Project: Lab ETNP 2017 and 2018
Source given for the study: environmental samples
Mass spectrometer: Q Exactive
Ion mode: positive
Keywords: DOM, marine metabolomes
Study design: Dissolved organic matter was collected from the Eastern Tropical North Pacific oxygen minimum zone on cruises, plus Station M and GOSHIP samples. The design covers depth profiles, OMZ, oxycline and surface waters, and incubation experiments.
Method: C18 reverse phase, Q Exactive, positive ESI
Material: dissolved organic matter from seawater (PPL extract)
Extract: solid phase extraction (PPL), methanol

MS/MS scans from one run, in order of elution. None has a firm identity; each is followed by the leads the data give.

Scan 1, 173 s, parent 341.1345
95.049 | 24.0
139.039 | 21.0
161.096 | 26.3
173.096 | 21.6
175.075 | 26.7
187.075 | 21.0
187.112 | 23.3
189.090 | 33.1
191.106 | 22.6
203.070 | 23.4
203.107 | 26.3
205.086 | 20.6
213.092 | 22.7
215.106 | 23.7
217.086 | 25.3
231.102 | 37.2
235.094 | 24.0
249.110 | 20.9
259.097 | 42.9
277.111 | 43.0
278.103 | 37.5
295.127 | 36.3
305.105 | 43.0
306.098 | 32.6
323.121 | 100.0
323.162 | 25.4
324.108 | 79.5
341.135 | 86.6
Tentative composition C15H21N2O7+. A better scan would help confirm this. Estimated probability 0.85.
Peaks: 95.049: C6H7O+; 139.039: C7H7O3+; 161.096: C11H13O+ loss of C4H8N2O6; 173.096: C12H13O+ loss of C3H8N2O6; 175.075: C11H11O2+ loss of C4H10N2O5; 187.075: C12H11O2+ loss of C3H10N2O5; 187.112: C13H15O+ loss of C2H6N2O6; 189.090: C12H13O2+ loss of C3H8N2O5; 191.106: C12H15O2+ loss of C3H6N2O5; 203.070: C12H11O3+ loss of C3H10N2O4; 203.107: C13H15O2+ loss of C2H6N2O5; 205.086: C12H13O3+ loss of C3H8N2O4; 213.092: C14H13O2+ loss of CH8N2O5; 215.106: C14H15O2+ loss of CH6N2O5; 217.086: C13H13O3+ loss of C2H8N2O4; 231.102: C14H15O3+ loss of CH6N2O4; 278.103: C14H16NO5+ loss of CH5NO2; 306.098: C15H16NO6+ loss of H2O + NH3; 324.108: C15H18NO7+ loss of NH3; 341.135: precursor

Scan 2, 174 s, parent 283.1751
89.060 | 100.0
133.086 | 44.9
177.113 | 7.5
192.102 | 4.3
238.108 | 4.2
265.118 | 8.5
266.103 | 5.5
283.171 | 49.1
[M+H]+ of C12H26O7, probably Hexaethylene glycol, OCCOCCOCCOCCOCCOCCO. Estimated probability 0.81.
Peaks: 89.060: C4H9O2+ (piece *CCOCCO); 133.086: C6H13O3+ (piece *CCOCCOCCO); 177.113: C8H17O4+ (piece *CCOCCOCCOCCO)
Possible structures for C12H26O7 [M+H]+ (probability): Hexaethylene glycol, OCCOCCOCCOCCOCCOCCO, p=81%; none of these, p=19%

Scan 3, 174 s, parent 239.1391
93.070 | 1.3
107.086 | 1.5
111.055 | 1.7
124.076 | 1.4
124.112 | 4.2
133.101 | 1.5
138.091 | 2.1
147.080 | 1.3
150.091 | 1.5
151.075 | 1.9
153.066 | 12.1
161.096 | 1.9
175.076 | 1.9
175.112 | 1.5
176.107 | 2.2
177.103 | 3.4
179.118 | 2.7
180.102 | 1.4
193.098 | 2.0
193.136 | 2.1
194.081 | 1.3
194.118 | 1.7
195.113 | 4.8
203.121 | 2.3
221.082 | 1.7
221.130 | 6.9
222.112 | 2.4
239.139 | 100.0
C12H19N2O3+; most likely C12H18N2O3 as [M+H]+. No structure assigned. Estimated probability 0.78.
Peaks: 93.070: C7H9+ loss of C5H10N2O3; 107.086: C8H11+ loss of C4H8N2O3; 111.055: C5H7N2O+ loss of C7H12O2; 124.076: C7H10NO+ loss of C5H9NO2; 124.112: C8H14N+ loss of C4H5NO3; 133.101: C10H13+ loss of C2H6N2O3; 138.091: C8H12NO+ loss of C4H7NO2; 147.080: C10H11O+ loss of C2H8N2O2; 150.091: C9H12NO+ loss of C3H7NO2; 151.075: C9H11O2+ loss of C3H8N2O; 153.066: C7H9N2O2+ loss of C5H10O; 161.096: C11H13O+ loss of CH6N2O2; 175.076: C11H11O2+ loss of CH8N2O; 176.107: C11H14NO+ loss of CH5NO2; 177.103: C10H13N2O+ loss of C2H6O2; 179.118: C10H15N2O+ loss of C2H4O2; 180.102: C10H14NO2+ loss of C2H5NO; 193.098: C10H13N2O2+ loss of C2H6O; 194.081: C10H12NO3+ loss of C2H7N; 194.118: C11H16NO2+ loss of CH3NO; 195.113: C10H15N2O2+ loss of C2H4O; 222.112: C12H16NO3+ loss of NH3; 239.139: precursor

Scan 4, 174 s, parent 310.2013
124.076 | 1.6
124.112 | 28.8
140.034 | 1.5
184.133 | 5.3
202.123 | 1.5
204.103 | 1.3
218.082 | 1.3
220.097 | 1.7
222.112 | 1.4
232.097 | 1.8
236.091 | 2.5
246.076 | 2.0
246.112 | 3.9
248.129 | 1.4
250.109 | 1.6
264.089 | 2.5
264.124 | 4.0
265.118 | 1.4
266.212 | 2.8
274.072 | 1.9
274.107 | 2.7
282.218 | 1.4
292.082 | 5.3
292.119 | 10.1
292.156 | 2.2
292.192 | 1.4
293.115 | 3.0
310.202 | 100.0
Tentative composition C17H28NO4+. A better scan would help confirm this. Estimated probability 0.74.
Peaks: 124.076: C7H10NO+ loss of C10H18O3; 124.112: C8H14N+ loss of C9H14O4; 140.034: C6H6NO3+ loss of C11H22O; 184.133: C10H18NO2+ loss of C7H10O2; 222.112: C12H16NO3+ loss of C5H12O; 248.129: C14H18NO3+ loss of C3H10O; 266.212: C16H28NO2+ loss of CO2; 310.202: precursor

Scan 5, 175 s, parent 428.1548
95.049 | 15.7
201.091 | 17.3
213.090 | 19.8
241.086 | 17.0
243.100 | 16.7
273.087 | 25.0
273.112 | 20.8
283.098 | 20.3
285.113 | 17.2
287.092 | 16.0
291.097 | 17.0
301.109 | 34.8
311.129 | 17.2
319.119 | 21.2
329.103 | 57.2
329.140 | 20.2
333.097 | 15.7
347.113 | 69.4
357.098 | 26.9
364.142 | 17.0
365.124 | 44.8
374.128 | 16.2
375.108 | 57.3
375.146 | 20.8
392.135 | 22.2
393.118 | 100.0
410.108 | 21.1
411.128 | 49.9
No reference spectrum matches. Candidate ion formulas, none certain: C19H26NO10+ 0.82. If right, neutral C19H22O10, [M+NH4]+. Under C19H26NO10+: main product ions: 411.128 C19H23O10+, 393.118 C19H21O9+, 392.135 C19H22NO8+, 375.108 C19H19O8+, 365.124 C18H21O8+, 357.098 C19H17O7+, 347.113 C18H19O7+, 333.097 C17H17O7+, 329.103 C18H17O6+, 319.119 C17H19O6+, 287.092 C16H15O5+, 285.113 C17H17O4+, 283.098 C17H15O4+, 273.112 C16H17O4+, 213.090 C14H13O2+, 201.091 C13H13O2+, 95.049 C6H7O+. Mass differences fit NH3 to 411.128, H2O + NH3 to 393.118, 2 H2O to 392.135.

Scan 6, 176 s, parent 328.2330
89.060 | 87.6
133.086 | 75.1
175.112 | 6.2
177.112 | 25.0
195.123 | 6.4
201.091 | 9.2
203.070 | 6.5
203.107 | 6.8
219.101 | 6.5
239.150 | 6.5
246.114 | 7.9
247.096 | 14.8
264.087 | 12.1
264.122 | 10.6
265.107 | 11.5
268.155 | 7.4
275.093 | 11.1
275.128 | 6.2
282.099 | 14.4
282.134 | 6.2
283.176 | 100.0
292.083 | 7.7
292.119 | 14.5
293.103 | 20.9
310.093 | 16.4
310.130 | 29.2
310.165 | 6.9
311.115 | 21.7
Tentative composition C14H34NO7+. Estimated probability 0.59.
Peaks: 89.060: C4H9O2+; 133.086: C6H13O3+ loss of C8H21NO4; 175.112: C12H15O+ loss of C2H19NO6; 177.112: C8H17O4+ loss of C6H17NO3; 195.123: C8H19O5+ loss of C6H15NO2; 283.176: C12H27O7+ loss of C2H7N
Possible structures for C14H30O7 [M+NH4]+ (probability): CCOCCOCCOCCOCCOCCOCCO, p=10%; CCC(O)COCCOCCOCCOCCOCCO, p=4%; none of these, p=86%

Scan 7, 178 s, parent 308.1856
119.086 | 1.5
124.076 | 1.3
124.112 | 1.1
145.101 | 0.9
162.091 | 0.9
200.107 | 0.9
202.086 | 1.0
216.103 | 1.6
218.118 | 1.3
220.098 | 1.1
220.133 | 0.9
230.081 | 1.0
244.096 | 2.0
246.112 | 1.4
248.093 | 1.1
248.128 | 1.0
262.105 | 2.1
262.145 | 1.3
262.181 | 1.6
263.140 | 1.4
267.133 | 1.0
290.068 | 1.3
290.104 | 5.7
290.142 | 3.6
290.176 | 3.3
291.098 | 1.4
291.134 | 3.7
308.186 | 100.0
Tentative composition C17H26NO4+.

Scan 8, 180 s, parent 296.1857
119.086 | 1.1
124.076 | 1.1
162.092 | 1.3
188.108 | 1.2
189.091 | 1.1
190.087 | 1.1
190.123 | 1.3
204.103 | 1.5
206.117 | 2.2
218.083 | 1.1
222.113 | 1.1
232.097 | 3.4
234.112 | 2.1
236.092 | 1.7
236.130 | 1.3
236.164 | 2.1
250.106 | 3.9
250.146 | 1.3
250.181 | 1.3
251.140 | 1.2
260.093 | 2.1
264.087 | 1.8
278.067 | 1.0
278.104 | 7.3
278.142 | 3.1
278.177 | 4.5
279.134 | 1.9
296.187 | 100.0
Tentative composition C16H26NO4+.

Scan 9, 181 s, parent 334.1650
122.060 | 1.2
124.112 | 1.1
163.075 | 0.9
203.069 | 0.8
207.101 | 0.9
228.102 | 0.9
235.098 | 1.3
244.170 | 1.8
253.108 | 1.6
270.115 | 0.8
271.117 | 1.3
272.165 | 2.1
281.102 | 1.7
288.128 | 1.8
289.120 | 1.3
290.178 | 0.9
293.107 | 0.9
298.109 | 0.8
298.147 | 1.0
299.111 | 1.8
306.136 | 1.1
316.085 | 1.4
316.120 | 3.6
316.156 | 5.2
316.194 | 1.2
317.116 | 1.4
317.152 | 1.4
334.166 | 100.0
Tentative composition C18H24NO5+.

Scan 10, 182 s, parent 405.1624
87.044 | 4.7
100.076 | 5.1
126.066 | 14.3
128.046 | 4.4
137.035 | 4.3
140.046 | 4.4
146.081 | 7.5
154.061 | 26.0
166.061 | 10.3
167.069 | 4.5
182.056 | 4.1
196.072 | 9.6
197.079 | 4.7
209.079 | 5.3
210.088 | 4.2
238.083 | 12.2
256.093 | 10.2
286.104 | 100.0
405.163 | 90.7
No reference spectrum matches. Candidate ion formulas, none certain: C15H25N4O9+ 0.08. Fragments with one fitting formula: 154.061 C6H8N3O2+, 146.081 C6H12NO3+, 126.066 C5H8N3O+, 100.076 C5H10NO+.

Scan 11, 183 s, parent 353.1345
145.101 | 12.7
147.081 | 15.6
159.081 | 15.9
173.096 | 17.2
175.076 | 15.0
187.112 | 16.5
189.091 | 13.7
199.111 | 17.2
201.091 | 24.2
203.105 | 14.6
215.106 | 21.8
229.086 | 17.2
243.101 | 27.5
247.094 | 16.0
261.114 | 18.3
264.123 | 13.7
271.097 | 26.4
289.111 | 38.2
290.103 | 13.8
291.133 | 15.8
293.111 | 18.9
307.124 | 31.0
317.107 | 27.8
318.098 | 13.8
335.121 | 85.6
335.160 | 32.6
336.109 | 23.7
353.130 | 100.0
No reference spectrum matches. Formula: undetermined. Mass differences fit NH3 to 336.109, H2O + NH3 to 318.098. Fragments with one fitting formula: 145.101 C11H13+.

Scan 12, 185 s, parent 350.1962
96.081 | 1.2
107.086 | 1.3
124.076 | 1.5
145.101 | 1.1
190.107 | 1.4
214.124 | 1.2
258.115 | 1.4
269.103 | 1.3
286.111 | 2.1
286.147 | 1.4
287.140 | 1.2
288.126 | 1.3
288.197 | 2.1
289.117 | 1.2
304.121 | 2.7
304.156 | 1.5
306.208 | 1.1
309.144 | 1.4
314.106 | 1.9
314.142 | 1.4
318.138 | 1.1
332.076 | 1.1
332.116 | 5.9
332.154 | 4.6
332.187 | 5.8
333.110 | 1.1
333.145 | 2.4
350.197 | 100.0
Tentative composition C19H28NO5+. A better scan would help confirm this.

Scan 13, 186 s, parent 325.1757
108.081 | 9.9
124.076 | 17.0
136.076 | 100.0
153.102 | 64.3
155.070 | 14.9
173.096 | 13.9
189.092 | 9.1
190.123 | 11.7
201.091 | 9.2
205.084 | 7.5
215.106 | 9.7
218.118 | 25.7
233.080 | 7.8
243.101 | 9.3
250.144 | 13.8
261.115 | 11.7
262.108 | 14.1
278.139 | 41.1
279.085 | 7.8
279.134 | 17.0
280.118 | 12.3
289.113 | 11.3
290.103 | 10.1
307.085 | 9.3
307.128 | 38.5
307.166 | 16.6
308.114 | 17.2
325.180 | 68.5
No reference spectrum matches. Candidate ion formulas, none certain: C16H25N2O5+ 0.87. If right, neutral C16H24N2O5, [M+H]+. Under C16H25N2O5+: assigned ions: 307.166 C16H23N2O4+, 280.118 C14H18NO5+, 279.134 C14H19N2O4+, 278.139 C15H20NO4+, 262.108 C14H16NO4+, 250.144 C14H20NO3+, 243.101 C15H15O3+, 233.080 C13H13O4+, 218.118 C13H16NO2+, 215.106 C14H15O2+, 201.091 C13H13O2+, 190.123 C12H16NO+, 189.092 C12H13O2+, 173.096 C12H13O+, 155.070 C8H11O3+, 153.102 C8H13N2O+, 136.076 C8H10NO+, 124.076 C7H10NO+, 108.081 C7H10N+. Mass differences fit H2O to 307.166, C2H7N to 280.118, C2H6O to 279.134, C2H5NO2 to 250.144.

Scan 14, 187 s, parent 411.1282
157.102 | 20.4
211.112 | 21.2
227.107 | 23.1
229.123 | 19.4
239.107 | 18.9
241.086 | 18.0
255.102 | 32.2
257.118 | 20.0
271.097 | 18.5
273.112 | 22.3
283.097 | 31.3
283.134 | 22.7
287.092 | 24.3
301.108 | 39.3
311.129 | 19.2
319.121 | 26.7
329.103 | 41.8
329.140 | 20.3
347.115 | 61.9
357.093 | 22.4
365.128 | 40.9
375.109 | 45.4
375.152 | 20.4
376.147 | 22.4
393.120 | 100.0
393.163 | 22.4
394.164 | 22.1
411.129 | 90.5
C19H23O10+; most likely C19H22O10 as [M+H]+. No structure assigned. Estimated probability 0.85.
Peaks: 157.102: C12H13+; 211.112: C15H15O+; 227.107: C15H15O2+ loss of C4H8O8; 229.123: C15H17O2+ loss of C4H6O8; 239.107: C16H15O2+ loss of C3H8O8; 241.086: C15H13O3+ loss of C4H10O7; 255.102: C16H15O3+ loss of C3H8O7; 257.118: C16H17O3+ loss of C3H6O7; 271.097: C16H15O4+ loss of C3H8O6; 273.112: C16H17O4+ loss of C3H6O6; 283.097: C17H15O4+ loss of C2H8O6; 287.092: C16H15O5+ loss of C3H8O5; 301.108: C17H17O5+ loss of C2H6O5; 329.103: C18H17O6+ loss of CH6O4; 375.109: C19H19O8+ loss of 2 H2O; 393.120: C19H21O9+ loss of H2O; 411.129: precursor

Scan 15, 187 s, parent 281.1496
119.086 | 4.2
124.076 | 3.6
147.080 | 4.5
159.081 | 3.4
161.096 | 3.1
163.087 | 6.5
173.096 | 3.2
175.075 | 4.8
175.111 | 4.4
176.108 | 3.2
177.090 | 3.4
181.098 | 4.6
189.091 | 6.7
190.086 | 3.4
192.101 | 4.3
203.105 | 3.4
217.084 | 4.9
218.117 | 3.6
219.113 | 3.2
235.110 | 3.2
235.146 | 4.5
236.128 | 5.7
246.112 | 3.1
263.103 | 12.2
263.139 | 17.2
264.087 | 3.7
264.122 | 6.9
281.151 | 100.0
Tentative composition C14H21N2O4+. Estimated probability 0.89.
Peaks: 119.086: C9H11+ loss of C5H10N2O4; 124.076: C7H10NO+ loss of C7H11NO3; 147.080: C10H11O+ loss of C4H10N2O3; 159.081: C11H11O+ loss of C3H10N2O3; 161.096: C11H13O+ loss of C3H8N2O3; 163.087: C9H11N2O+ loss of C5H10O3; 173.096: C12H13O+ loss of C2H8N2O3; 175.075: C11H11O2+ loss of C3H10N2O2; 175.111: C12H15O+ loss of C2H6N2O3; 176.108: C11H14NO+ loss of C3H7NO3; 177.090: C11H13O2+ loss of C3H8N2O2; 181.098: C9H13N2O2+ loss of C5H8O2; 189.091: C12H13O2+ loss of C2H8N2O2; 190.086: C11H12NO2+ loss of C3H9NO2; 192.101: C11H14NO2+ loss of C3H7NO2; 218.117: C13H16NO2+ loss of CH5NO2; 219.113: C12H15N2O2+ loss of C2H6O2; 236.128: C13H18NO3+ loss of CH3NO; 246.112: C14H16NO3+ loss of H2O + NH3; 263.139: C14H19N2O3+ loss of H2O; 264.122: C14H18NO4+ loss of NH3; 281.151: precursor

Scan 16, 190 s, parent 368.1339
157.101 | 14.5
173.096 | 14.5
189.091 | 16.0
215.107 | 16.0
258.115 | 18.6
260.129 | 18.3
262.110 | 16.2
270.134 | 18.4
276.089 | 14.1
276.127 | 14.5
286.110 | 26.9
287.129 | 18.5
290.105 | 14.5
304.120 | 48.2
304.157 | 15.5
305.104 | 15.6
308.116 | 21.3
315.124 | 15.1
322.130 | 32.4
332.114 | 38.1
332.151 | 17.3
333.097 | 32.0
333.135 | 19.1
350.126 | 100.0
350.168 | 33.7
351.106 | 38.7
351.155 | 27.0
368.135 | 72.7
The ion is C17H22NO8+. A better scan would help confirm this.

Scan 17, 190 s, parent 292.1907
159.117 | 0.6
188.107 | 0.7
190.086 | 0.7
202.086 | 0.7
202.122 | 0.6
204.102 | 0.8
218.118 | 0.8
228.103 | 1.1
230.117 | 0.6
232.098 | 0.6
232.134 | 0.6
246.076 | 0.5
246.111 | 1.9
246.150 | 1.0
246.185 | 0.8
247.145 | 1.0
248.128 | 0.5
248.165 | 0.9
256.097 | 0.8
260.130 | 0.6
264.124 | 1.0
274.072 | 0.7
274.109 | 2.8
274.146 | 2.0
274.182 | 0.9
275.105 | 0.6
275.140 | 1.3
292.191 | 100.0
Tentative composition C17H26NO3+. A better scan would help confirm this.

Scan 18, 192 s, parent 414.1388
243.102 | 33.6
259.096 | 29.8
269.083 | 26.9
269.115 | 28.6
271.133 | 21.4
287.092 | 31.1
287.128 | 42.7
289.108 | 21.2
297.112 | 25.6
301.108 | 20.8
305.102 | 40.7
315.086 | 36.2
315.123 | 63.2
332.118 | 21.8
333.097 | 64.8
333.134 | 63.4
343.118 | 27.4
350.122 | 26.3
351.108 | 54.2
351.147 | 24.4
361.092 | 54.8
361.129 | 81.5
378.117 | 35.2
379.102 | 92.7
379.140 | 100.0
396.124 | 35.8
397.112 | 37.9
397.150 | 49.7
C18H24NO10+; most likely C18H20O10 as [M+NH4]+. No structure assigned. Estimated probability 0.86.
Peaks: 243.102: C15H15O3+ loss of C3H9NO7; 259.096: C15H15O4+ loss of C3H9NO6; 271.133: C17H19O3+ loss of CH5NO7; 287.092: C16H15O5+ loss of C2H9NO5; 287.128: C17H19O4+ loss of CH5NO6; 289.108: C16H17O5+ loss of C2H7NO5; 301.108: C17H17O5+ loss of CH7NO5; 305.102: C16H17O6+ loss of C2H7NO4; 315.086: C17H15O6+ loss of CH9NO4; 333.097: C17H17O7+ loss of CH7NO3; 351.108: C17H19O8+ loss of CH5NO2; 361.092: C18H17O8+ loss of 2 H2O + NH3; 379.102: C18H19O9+ loss of H2O + NH3; 397.112: C18H21O10+ loss of NH3

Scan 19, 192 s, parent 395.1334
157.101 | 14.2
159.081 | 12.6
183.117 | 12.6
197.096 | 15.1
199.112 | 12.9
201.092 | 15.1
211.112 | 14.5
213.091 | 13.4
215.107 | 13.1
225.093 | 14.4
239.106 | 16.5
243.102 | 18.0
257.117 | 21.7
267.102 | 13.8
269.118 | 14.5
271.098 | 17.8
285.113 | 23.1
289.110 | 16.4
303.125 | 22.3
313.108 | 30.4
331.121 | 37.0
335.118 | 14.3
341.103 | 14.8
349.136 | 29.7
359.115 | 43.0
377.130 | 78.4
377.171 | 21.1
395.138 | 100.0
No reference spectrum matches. Formula: undetermined. Mass differences fit 3 H2O to 341.103. Fragments with one fitting formula: 157.101 C12H13+.
